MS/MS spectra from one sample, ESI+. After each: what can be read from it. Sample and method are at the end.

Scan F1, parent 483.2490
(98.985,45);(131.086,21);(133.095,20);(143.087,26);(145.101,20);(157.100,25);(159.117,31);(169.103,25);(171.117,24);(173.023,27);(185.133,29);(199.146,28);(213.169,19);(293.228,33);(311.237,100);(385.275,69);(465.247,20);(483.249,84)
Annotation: Ion formula probably C25H40O7P+. It comes off at 6.7 min.
Peaks:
  98.985 H4O4P+
  131.086 C10H11+
  143.087 C11H11+
  145.101 C11H13+
  159.117 C12H15+
  169.103 C13H13+
  171.117 C13H15+
  185.133 C14H17+
  385.275 C25H37O3+ (H3PO4 lost)
  483.249 C25H40O7P+ (precursor)

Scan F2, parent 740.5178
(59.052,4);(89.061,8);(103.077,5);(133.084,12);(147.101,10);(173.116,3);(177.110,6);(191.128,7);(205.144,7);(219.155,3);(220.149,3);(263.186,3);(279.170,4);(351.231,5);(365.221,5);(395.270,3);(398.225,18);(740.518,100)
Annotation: Fragments with one fitting formula: 103.077 C5H11O2+, 89.061 C4H9O2+. It comes off at 6.7 min.

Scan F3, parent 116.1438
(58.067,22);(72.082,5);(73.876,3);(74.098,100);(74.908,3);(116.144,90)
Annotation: Ion formula probably C7H18N+. Much of the strong signal is not assigned to this ion. It comes off at 6.7 min.

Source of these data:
Organism: Homo sapiens
MS platform: Q-Tof Premier
Study design: Serum metabolomics of human samples analysed by LC-MS on a Q-Tof Premier.
Material: serum
Method: Q-Tof Premier
Dataset: serum metabolomics
MassIVE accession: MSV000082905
